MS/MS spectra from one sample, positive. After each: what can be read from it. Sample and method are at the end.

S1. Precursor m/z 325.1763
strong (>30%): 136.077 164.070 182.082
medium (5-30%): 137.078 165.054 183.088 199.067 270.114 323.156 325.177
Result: Best ion formula, uncertain: C16H25N2O5+. The call may need more than this one scan. (p = 0.68). Eluted at 2.3 min.

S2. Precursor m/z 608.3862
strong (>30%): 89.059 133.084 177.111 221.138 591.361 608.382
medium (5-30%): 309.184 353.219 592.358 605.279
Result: Precursor loses NH3 to 591.361. Peaks explained: 221.138 C10H21O5+, 177.111 C8H17O4+, 89.059 C4H9O2+. Ion formula C26H58NO14+; adduct and structure open. Eluted at 2.3 min.

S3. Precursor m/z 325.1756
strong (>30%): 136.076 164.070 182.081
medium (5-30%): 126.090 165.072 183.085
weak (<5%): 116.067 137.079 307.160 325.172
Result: Best ion formula, uncertain: C16H25N2O5+. This ion alone may not settle the call. (p = 0.66). Eluted at 2.3 min.

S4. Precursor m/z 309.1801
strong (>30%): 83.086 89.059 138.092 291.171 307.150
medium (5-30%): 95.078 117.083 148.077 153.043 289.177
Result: Small ions: 83.086 C6H11+. Eluted at 2.3 min.

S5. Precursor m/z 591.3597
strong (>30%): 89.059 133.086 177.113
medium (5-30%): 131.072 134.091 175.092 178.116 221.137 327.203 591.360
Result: [M+H]+ of C26H54O14, probably HO-PEG13-OH, OCCOCCOCCOCCOCCOCCOCCOCCOCCOCCOCCOCCOCCO. A better scan would help confirm this. (p = 0.78). Eluted at 2.3 min.
Candidates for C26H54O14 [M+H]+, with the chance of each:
  HO-PEG13-OH, OCCOCCOCCOCCOCCOCCOCCOCCOCCOCCOCCOCCOCCO: 78%
  not listed: 22%

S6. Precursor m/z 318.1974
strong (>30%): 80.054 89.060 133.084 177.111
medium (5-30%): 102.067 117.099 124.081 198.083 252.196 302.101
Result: Small ions: 89.060 C4H9O2+. Commonly read as 89.060 (polyethylene glycol unit), though other structures fit. Eluted at 2.4 min.

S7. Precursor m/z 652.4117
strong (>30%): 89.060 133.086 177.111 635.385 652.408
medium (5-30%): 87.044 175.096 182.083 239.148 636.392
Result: Precursor loses NH3 to 635.385. [M+NH4]+ of C28H58O15, probably HO-PEG14-OH, OCCOCCOCCOCCOCCOCCOCCOCCOCCOCCOCCOCCOCCOCCO. Likely class: Organooxygen compounds. (p = 0.82). Eluted at 2.4 min.
Candidates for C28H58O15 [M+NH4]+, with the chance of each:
  HO-PEG14-OH, OCCOCCOCCOCCOCCOCCOCCOCCOCCOCCOCCOCCOCCOCCO: 82%
  not listed: 18%

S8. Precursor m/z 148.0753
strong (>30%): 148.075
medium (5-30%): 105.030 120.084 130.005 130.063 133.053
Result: Precursor loses H2O to 130.063. Ion formula C9H10NO+; adduct and structure open. A better scan would help confirm this. Eluted at 2.3 min.

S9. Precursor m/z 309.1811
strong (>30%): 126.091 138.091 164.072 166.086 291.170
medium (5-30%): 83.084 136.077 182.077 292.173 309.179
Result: Precursor loses H2O to 291.170. Ion C16H25N2O4+, likely [M+H]+ of C16H24N2O4; structure open. A better scan would help confirm this. (p = 0.74). Eluted at 2.2 min.

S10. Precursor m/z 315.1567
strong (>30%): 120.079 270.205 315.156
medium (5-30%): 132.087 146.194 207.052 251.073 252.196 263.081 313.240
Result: No annotation. Eluted at 2.3 min.

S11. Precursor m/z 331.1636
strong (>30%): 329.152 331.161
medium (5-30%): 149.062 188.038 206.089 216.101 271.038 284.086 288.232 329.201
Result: Ion formula C16H24N2NaO4+; adduct and structure open. This ion alone may not settle the call. Eluted at 2.2 min.

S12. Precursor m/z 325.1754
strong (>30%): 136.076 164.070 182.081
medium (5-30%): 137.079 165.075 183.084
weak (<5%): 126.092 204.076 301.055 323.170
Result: Best ion formula, uncertain: C16H25N2O5+. This ion alone may not settle the call. (p = 0.75). Eluted at 2.3 min.

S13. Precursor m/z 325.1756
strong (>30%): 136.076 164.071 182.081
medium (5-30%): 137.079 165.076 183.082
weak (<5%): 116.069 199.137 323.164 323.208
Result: Best ion formula, uncertain: C16H25N2O5+. This ion alone may not settle the call. (p = 0.73). Eluted at 2.3 min.

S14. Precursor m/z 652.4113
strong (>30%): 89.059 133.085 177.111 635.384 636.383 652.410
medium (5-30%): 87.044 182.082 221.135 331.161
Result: Precursor loses NH3 to 635.384. [M+NH4]+ of C28H58O15, probably HO-PEG14-OH, OCCOCCOCCOCCOCCOCCOCCOCCOCCOCCOCCOCCOCCOCCO. A better scan would help confirm this. (p = 0.76). Eluted at 2.4 min.
Candidates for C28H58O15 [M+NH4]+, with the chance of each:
  HO-PEG14-OH, OCCOCCOCCOCCOCCOCCOCCOCCOCCOCCOCCOCCOCCOCCO: 76%
  not listed: 24%

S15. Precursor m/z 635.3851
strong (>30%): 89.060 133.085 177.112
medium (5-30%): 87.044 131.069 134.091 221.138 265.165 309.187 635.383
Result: [M+H]+ of C28H58O15; best candidate, uncertain: HO-PEG14-OH, OCCOCCOCCOCCOCCOCCOCCOCCOCCOCCOCCOCCOCCOCCO. Likely class: Organooxygen compounds. (p = 0.64). Eluted at 2.4 min.
Candidates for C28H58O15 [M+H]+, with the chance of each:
  HO-PEG14-OH, OCCOCCOCCOCCOCCOCCOCCOCCOCCOCCOCCOCCOCCOCCO: 64%
  not listed: 36%

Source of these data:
Organism or sample type: Homo sapiens
MS platform: maXis
Material: feces (swab extract)
Extract: 90% ethanol
Method: RP C18 LC-MS/MS positive, maXis qTOF
Title: AMG 500 antibiotics 09222016
Accession: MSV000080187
